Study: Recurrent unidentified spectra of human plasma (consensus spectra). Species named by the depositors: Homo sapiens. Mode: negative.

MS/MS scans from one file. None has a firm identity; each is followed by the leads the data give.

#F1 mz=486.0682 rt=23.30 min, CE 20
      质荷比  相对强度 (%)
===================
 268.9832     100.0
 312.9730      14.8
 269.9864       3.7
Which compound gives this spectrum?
Likely inorganic or metal-containing ion. Confidence 0.80.

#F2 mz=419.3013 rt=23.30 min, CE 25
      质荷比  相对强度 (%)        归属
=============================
 283.2643     100.0 C18H35O2-
 152.9962      16.8
 306.1473      15.1
 284.2678      14.5
 168.9894      12.0
 218.9864       8.3
 375.2524       7.9
  78.9591       6.7
 375.2911       6.0
 112.9856       3.0
Best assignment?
Tentative composition C22H43O7-. Confidence 0.74.

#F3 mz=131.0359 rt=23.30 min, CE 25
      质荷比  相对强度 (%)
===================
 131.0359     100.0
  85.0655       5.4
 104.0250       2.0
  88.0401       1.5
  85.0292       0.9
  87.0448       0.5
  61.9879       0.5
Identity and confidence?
Tentative composition C6H3N4-.

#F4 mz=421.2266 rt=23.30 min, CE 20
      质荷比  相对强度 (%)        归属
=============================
 421.2263     100.0 C20H37O7S- (precursor)
  80.9649      45.0   HO3S-
  78.9588       3.8
 152.9955       3.1
 284.2675       2.8
Which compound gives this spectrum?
Likely Docusate, CCCCC(CC)COC(=O)CC(C(=O)OCC(CC)CCCC)S(=O)(=O)O or a close isomer (C20H38O7S, [M-H]-). Class: Fatty Acyls. Confidence 0.74.
Possible structures for C20H38O7S [M-H]- (probability): Docusate, CCCCC(CC)COC(=O)CC(C(=O)OCC(CC)CCCC)S(=O)(=O)O, p=0.43; 1,4-dioctoxy-1,4-dioxobutane-2-sulfonic acid, CCCCCCCCOC(=O)CC(C(=O)OCCCCCCCC)S(=O)(=O)O, p=0.09; 2,3-bis(2-ethylhexyl)-2-sulfobutanedioic acid, CCCCC(CC)CC(C(=O)O)C(CC(CC)CCCC)(C(=O)O)S(=O)(=O)O, p=0.07; CC(COC(=O)CC(C(=O)OCC(C)CC(C)(C)C)S(=O)(=O)O)CC(C)(C)C, p=0.07; 2,3-bis(2-methylheptyl)-2-sulfobutanedioic acid, CCCCCC(C)CC(C(=O)O)C(CC(C)CCCCC)(C(=O)O)S(=O)(=O)O, p=0.04; other, p=0.30

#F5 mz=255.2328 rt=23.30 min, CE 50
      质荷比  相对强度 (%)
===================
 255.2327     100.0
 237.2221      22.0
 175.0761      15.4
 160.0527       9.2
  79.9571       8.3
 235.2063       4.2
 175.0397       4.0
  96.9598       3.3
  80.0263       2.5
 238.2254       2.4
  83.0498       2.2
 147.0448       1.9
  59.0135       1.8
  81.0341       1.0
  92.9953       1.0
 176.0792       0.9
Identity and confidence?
Ion C16H31O2-, likely [M-H]- of C16H32O2; structure open.

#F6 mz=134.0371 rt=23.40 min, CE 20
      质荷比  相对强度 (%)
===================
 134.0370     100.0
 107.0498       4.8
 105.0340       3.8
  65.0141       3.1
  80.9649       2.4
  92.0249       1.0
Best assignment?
Small ions: 92.0249 C4H2N3-.

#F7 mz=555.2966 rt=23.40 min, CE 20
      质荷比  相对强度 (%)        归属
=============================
 277.1444     100.0 C16H21O4-
 278.1479      12.3
 134.0373       5.3
 233.1546       3.4
Best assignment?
Tentative composition C32H43O8-. Confidence 0.78.

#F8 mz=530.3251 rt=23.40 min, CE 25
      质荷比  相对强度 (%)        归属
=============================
 305.2486     100.0 C20H33O2-
 306.2522      13.8
 224.0695      13.4 C7H15NO5P-
 530.3249       5.1 C27H49NO7P- (precursor)
 242.0801       3.7
Annotation?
Ion C27H49NO7P-, likely [M-H]- of C27H50NO7P; structure open. Class: Glycerophospholipids. Confidence 0.95.
Possible structures for C27H50NO7P [M-H]- (probability): CCCCCCCCC=CCC=CCC=CCCCC(=O)OCC(O)COP(=O)(O)OCCN(C)C (in silico), p=0.12; other, p=0.88

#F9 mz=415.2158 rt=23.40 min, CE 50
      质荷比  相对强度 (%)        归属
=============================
  96.9604     100.0   HO4S-
 415.2155      55.6 C21H35O6S- (precursor)
 395.2375      10.5
 397.2331       4.9
  79.9577       3.3
Which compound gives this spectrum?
Tentative composition C21H35O6S-. Confidence 0.64.
Possible structures for C21H36O6S [M-H]- (probability): CC(OS(=O)(=O)O)C1(O)CCC2C3CCC4CC(O)CCC4(C)C3CCC21C, p=0.08; CC(O)(OS(=O)(=O)O)C1CCC2C3CCC4CC(O)CCC4(C)C3CCC21C, p=0.06; CC(OS(=O)(=O)O)C1CCC2C3CC(O)C4CC(O)CCC4(C)C3CCC12C, p=0.06; CC12CCC(OS(=O)(=O)O)CC1CCC1C2CCC2(C)C(C(O)CO)CCC12, p=0.06; CC(O)C1CCC2C3CCC4CC(O)(OS(=O)(=O)O)CCC4(C)C3CCC12C, p=0.05; other, p=0.69

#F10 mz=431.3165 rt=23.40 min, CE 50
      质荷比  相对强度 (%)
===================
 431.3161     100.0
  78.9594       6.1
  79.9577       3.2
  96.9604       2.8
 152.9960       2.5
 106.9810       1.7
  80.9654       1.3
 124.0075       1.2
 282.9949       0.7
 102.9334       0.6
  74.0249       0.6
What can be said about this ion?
Tentative composition C27H43O4-.

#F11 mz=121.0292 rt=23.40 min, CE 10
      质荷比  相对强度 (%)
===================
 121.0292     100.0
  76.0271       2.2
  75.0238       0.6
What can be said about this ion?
The ion is C7H5O2-. This scan alone may not settle the call.

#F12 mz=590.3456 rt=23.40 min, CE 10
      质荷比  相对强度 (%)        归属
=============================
 530.3240     100.0 C27H49NO7P- loss of C2H4O2
 590.3450      98.8 C29H53NO9P- (precursor)
 531.3273      19.4
Which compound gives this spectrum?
A weak lead: LPE 22:3, C27H50NO7P, [M+CH3COO]-. Another ion of the same compound would help confirm this. Confidence 0.69.

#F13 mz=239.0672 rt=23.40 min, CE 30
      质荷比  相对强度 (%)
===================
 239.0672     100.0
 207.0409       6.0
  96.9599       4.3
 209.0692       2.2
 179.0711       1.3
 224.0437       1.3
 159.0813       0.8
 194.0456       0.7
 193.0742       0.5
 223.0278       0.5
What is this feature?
The ion is C10H11N2O5-. This scan alone may not settle the call.

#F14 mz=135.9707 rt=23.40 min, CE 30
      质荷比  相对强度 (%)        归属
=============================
 135.9706     100.0 C2H2NO4S- (precursor)
  80.9650      26.0 HO3S- loss of C2HNO
  93.0343      13.2
 105.9601      11.5 CNO3S- loss of CH2O
  79.9572       7.1
 115.0205       6.7
  89.0241       2.3
  95.9519       2.1
  92.9195       1.9
  92.0250       1.8
  91.9118       1.7
  99.9251       1.5
  90.9039       1.4
 119.9801       1.0
 108.0447       0.9
Identity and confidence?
Tentative composition C2H2NO4S-. This spectrum alone may not be enough to confirm it. Confidence 0.53.

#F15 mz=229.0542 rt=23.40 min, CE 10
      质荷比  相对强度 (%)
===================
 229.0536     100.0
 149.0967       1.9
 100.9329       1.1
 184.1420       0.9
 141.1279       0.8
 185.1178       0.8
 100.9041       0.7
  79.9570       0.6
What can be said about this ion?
The ion is C10H13O4S-. This scan alone may not settle the call.
